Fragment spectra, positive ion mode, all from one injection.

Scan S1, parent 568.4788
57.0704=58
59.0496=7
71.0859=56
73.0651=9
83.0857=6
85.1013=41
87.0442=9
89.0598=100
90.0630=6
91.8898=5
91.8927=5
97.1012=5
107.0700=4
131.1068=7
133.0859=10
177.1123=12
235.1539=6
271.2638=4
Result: [M+NH4]+ of C30H62O8; a weak lead is CCCCCCCCCCCCOCCOCCOCCOCCOCCOCCOCCOCCCC or something close to it. Class: Organooxygen compounds. Elutes at 6.8 min.
Peaks: 57.0704 = C4H9+; 59.0496 = C3H7O+; 71.0859 = C5H11+; 73.0651 = C4H9O+; 83.0857 = C6H11+; 85.1013 = C6H13+; 87.0442 = C4H7O2+; 97.1012 = C7H13+; 107.0700 = C4H11O3+; 131.1068 = C7H15O2+; 235.1539 = C11H23O5+; 271.2638 = C17H35O2+
Structure candidates for C30H62O8 [M+NH4]+, most likely first: CCCCCCCCCCCCOCCOCCOCCOCCOCCOCCOCCOCCCC, p=0.56; something else, p=0.44

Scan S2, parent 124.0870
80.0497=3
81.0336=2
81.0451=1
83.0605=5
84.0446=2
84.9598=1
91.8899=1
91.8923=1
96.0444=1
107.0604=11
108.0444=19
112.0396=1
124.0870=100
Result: Ion C6H10N3+, likely [M+H]+ of C6H9N3; structure open. Elutes at 6.8 min.

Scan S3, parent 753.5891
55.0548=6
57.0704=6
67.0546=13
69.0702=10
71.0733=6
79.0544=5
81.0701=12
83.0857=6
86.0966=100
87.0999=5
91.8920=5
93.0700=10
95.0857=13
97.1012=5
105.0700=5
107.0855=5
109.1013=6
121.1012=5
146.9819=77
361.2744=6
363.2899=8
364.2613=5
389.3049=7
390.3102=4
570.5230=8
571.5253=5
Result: A weak lead: SM 36:1;O2, C41H83N2O6P, [M+Na]+. Elutes at 6.9 min.
Peaks: 55.0548 = C4H7+; 57.0704 = C4H9+; 67.0546 = C5H7+; 69.0702 = C5H9+; 79.0544 = C6H7+; 81.0701 = C6H9+; 83.0857 = C6H11+; 86.0966 = C5H12N+; 93.0700 = C7H9+; 95.0857 = C7H11+; 97.1012 = C7H13+; 105.0700 = C8H9+; 107.0855 = C8H11+; 109.1013 = C8H13+; 121.1012 = C9H13+; 146.9819 = C2H5NaO4P+; 570.5230 = C36H69NNaO2+

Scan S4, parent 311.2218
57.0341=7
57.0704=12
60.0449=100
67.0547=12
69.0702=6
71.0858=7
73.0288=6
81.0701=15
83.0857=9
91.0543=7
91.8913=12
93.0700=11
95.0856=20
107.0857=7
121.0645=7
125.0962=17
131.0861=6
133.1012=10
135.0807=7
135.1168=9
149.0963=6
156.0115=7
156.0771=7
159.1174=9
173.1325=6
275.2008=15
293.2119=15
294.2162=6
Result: Composition C18H31O4+; not identified further. Elutes at 6.9 min.
Peaks: 57.0341 = C3H5O+; 57.0704 = C4H9+; 67.0547 = C5H7+; 69.0702 = C5H9+; 71.0858 = C5H11+; 73.0288 = C3H5O2+; 81.0701 = C6H9+; 83.0857 = C6H11+; 91.0543 = C7H7+; 93.0700 = C7H9+; 95.0856 = C7H11+; 107.0857 = C8H11+; 121.0645 = C8H9O+; 125.0962 = C8H13O+; 131.0861 = C10H11+; 133.1012 = C10H13+; 135.0807 = C9H11O+; 135.1168 = C10H15+; 149.0963 = C10H13O+; 159.1174 = C12H15+; 275.2008 = C18H27O2+ (loss of 2 H2O); 293.2119 = C18H29O3+ (loss of H2O)

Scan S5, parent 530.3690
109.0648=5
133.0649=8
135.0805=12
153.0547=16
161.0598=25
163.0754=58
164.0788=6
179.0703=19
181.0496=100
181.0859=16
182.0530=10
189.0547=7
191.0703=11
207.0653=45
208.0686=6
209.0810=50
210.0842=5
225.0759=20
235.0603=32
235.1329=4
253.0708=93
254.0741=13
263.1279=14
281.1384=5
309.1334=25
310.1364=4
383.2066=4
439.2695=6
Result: Ion C28H52NO8+, likely [M+NH4]+ of C28H48O8; structure open. Elutes at 6.9 min.
Peaks: 109.0648 = C7H9O+; 133.0649 = C9H9O+; 135.0805 = C9H11O+; 153.0547 = C8H9O3+; 161.0598 = C10H9O2+; 163.0754 = C10H11O2+; 179.0703 = C10H11O3+; 181.0496 = C9H9O4+; 181.0859 = C10H13O3+; 189.0547 = C11H9O3+; 191.0703 = C11H11O3+; 207.0653 = C11H11O4+; 209.0810 = C11H13O4+; 225.0759 = C11H13O5+; 235.0603 = C12H11O5+; 235.1329 = C14H19O3+; 253.0708 = C12H13O6+; 263.1279 = C15H19O4+; 281.1384 = C15H21O5+

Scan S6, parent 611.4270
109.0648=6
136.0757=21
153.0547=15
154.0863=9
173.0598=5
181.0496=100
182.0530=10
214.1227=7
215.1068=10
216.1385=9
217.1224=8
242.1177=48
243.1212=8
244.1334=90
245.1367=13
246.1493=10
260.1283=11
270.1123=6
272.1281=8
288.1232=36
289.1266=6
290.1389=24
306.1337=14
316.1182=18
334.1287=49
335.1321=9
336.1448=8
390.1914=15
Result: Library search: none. No confident formula. Small ions: 154.0863 C8H12NO2+, 153.0547 C8H9O3+, 136.0757 C8H10NO+, 109.0648 C7H9O+. Elutes at 6.9 min.

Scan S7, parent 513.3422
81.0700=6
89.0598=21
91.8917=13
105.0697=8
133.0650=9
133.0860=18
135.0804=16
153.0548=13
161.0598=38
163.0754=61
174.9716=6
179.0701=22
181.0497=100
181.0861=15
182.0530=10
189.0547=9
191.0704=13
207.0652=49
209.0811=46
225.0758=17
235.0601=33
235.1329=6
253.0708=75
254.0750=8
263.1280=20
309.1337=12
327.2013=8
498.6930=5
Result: Ion C28H49O8+, likely [M+H]+ of C28H48O8; structure open. Elutes at 6.9 min.
Peaks: 81.0700 = C6H9+; 105.0697 = C8H9+; 133.0650 = C9H9O+; 135.0804 = C9H11O+; 153.0548 = C8H9O3+; 161.0598 = C10H9O2+; 163.0754 = C10H11O2+; 179.0701 = C10H11O3+; 181.0497 = C9H9O4+; 181.0861 = C10H13O3+; 189.0547 = C11H9O3+; 191.0704 = C11H11O3+; 207.0652 = C11H11O4+; 209.0811 = C11H13O4+; 225.0758 = C11H13O5+; 235.0601 = C12H11O5+; 235.1329 = C14H19O3+; 253.0708 = C12H13O6+; 263.1280 = C15H19O4+; 327.2013 = C14H31O8+

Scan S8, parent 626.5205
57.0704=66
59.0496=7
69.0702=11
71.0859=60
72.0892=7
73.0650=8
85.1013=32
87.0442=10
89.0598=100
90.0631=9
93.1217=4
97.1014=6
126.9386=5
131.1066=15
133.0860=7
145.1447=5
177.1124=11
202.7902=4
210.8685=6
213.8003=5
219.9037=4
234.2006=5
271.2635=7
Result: [M+NH4]+ of C33H68O9; a weak lead is CCCCCCCCCCCCCCCCCOCCOCCOCCOCCOCCOCCOCCOCCO or something close to it. Elutes at 7.0 min.
Peaks: 57.0704 = C4H9+; 59.0496 = C3H7O+; 69.0702 = C5H9+; 71.0859 = C5H11+; 73.0650 = C4H9O+; 85.1013 = C6H13+; 87.0442 = C4H7O2+; 97.1014 = C7H13+; 131.1066 = C7H15O2+; 271.2635 = C17H35O2+
Structure candidates for C33H68O9 [M+NH4]+, most likely first: CCCCCCCCCCCCCCCCCOCCOCCOCCOCCOCCOCCOCCOCCO, p=0.39; CCCCCCCCCCCCCCCOCC(C)OCC(C)OCCOCCOCCOCCOCCOCCO, p=0.07; something else, p=0.54

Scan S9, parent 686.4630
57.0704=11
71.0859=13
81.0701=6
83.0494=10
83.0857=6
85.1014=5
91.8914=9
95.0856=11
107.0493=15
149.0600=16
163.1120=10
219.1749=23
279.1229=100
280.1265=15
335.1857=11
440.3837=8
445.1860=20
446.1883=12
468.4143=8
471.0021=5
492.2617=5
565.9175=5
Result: Ion C40H64NO8+, likely [M+NH4]+ of C40H60O8; structure open. Elutes at 7.0 min.
Peaks: 57.0704 = C4H9+; 71.0859 = C5H11+; 81.0701 = C6H9+; 83.0494 = C5H7O+; 83.0857 = C6H11+; 85.1014 = C6H13+; 95.0856 = C7H11+; 107.0493 = C7H7O+; 149.0600 = C9H9O2+; 163.1120 = C11H15O+; 219.1749 = C15H23O+; 279.1229 = C15H19O5+; 335.1857 = C19H27O5+; 445.1860 = C24H29O8+
Structure candidates for C40H60O8 [M+NH4]+, most likely first: CC(C)(C)c1cc(CCC(=O)OCC2(COC(=O)CCc3cc(C(C)(C)C)c(O)c(C(C)(C)C)c3)COCOC2)cc(C(C)(C)C)c1O (in silico), p=0.14; CC(COC=O)(COC(=O)CCc1cc(C(C)(C)C)c(O)c(C(C)(C)C)c1)COC(=O)CCc1cc(C(C)(C)C)c(O)c(C(C)(C)C)c1, p=0.05; something else, p=0.81

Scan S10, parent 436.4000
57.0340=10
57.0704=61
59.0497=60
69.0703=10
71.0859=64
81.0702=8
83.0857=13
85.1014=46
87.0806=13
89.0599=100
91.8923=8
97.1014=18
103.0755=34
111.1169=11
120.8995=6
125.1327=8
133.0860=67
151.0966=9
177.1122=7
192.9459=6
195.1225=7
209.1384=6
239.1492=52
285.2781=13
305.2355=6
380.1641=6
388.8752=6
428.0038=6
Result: [M+NH4]+ of C24H50O5; a weak lead is 2-[2-[2-(2-hexadecoxyethoxy)ethoxy]ethoxy]ethanol, CCCCCCCCCCCCCCCCOCCOCCOCCOCCO or something close to it. Elutes at 7.0 min.
Peaks: 57.0340 = C3H5O+; 57.0704 = C4H9+; 59.0497 = C3H7O+; 69.0703 = C5H9+; 71.0859 = C5H11+; 81.0702 = C6H9+; 83.0857 = C6H11+; 85.1014 = C6H13+; 87.0806 = C5H11O+; 97.1014 = C7H13+; 103.0755 = C5H11O2+; 111.1169 = C8H15+; 125.1327 = C9H17+; 151.0966 = C6H15O4+; 195.1225 = C8H19O5+; 209.1384 = C9H21O5+
Structure candidates for C24H50O5 [M+NH4]+, most likely first: 2-[2-[2-(2-hexadecoxyethoxy)ethoxy]ethoxy]ethanol, CCCCCCCCCCCCCCCCOCCOCCOCCOCCO, p=0.11; something else, p=0.89

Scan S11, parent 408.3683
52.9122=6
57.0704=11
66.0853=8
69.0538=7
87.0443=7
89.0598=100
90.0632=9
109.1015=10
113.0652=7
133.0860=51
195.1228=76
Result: [M+NH4]+ of C22H46O5; a weak lead is 2-[2-[2-(2-tetradecoxyethoxy)ethoxy]ethoxy]ethanol, CCCCCCCCCCCCCCOCCOCCOCCOCCO or something close to it. Class: Organooxygen compounds. Elutes at 7.0 min.
Peaks: 57.0704 = C4H9+; 87.0443 = C4H7O2+; 109.1015 = C8H13+; 195.1228 = C8H19O5+
Structure candidates for C22H46O5 [M+NH4]+, most likely first: 2-[2-[2-(2-tetradecoxyethoxy)ethoxy]ethoxy]ethanol, CCCCCCCCCCCCCCOCCOCCOCCOCCO, p=0.62; something else, p=0.38

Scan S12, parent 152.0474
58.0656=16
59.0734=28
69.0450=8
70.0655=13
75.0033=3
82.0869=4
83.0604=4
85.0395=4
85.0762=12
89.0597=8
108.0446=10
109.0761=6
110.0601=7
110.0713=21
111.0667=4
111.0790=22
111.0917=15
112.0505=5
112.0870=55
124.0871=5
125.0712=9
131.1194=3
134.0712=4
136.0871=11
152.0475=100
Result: Composition C6H11KNO+; not identified further. Another ion of the same compound would help confirm this. Elutes at 7.0 min.

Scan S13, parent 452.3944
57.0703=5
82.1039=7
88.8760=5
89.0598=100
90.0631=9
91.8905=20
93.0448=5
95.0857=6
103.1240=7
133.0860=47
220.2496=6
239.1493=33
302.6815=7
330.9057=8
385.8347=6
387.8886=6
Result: [M+NH4]+ of C24H50O6; a weak lead is CCCCCCCCCCCCCCOCCOCCOCCOCCOCCO or something close to it. This scan alone may not settle the call. Elutes at 7.1 min.
Peaks: 57.0703 = C4H9+; 95.0857 = C7H11+; 239.1493 = C10H23O6+
Structure candidates for C24H50O6 [M+NH4]+, most likely first: CCCCCCCCCCCCCCOCCOCCOCCOCCOCCO, p=0.70; something else, p=0.30

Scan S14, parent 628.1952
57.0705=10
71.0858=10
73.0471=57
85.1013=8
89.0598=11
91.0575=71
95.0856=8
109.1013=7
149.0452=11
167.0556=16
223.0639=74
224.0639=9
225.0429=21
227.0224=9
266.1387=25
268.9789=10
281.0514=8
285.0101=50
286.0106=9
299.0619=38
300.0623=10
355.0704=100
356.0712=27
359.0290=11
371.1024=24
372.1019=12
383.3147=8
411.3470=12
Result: Reads as siloxane background ion. Elutes at 7.1 min.

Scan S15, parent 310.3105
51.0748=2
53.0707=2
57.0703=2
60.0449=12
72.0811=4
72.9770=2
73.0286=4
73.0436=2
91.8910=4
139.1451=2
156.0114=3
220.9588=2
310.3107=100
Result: Ion C20H40NO+, likely [M+H]+ of C20H39NO; structure open. Elutes at 7.1 min.

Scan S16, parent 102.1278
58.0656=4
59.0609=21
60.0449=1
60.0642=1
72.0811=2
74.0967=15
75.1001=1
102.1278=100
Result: Composition C6H16N+; not identified further. Class: Organonitrogen compounds. May be an in-source fragment. Elutes at 7.2 min.
Peaks: 58.0656 = C3H8N+ (loss of C3H8); 72.0811 = C4H10N+ (loss of C2H6); 74.0967 = C4H12N+ (loss of C2H4); 102.1278 = C6H16N+ precursor

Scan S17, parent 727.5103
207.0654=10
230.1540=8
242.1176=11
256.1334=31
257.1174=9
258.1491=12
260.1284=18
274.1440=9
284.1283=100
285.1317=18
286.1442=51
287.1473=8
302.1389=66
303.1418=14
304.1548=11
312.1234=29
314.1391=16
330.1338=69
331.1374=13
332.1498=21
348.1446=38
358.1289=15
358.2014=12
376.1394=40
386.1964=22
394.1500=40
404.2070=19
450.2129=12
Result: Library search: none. No confident formula. Elutes at 7.2 min.

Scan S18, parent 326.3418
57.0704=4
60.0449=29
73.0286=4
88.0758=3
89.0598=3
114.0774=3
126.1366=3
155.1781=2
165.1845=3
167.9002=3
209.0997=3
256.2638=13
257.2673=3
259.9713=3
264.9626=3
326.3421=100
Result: Likely amylamine-C16:0, CCCCCCCCCCCCCCCC(=O)NCCCCC or a close isomer (C21H43NO, [M+H]+). Elutes at 7.2 min.
Peaks: 57.0704 = C4H9+; 60.0449 = C2H6NO+; 88.0758 = C4H10NO+; 256.2638 = C16H34NO+ (loss of C5H10); 326.3421 = C21H44NO+ precursor

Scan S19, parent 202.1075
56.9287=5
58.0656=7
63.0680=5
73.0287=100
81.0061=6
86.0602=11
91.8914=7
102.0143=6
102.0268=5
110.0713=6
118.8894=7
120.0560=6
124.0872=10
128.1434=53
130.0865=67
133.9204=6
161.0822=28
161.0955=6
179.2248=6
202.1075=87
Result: Composition C9H16NO4+; not identified further. This scan alone may not settle the call. Elutes at 7.2 min.
Peaks: 58.0656 = C3H8N+; 73.0287 = C3H5O2+; 86.0602 = C4H8NO+; 130.0865 = C6H12NO2+ (loss of C3H4O2); 202.1075 = C9H16NO4+ precursor

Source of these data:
Source: Homo sapiens
MS platform: Q Exactive
Sample metadata: material: human milk
Accession: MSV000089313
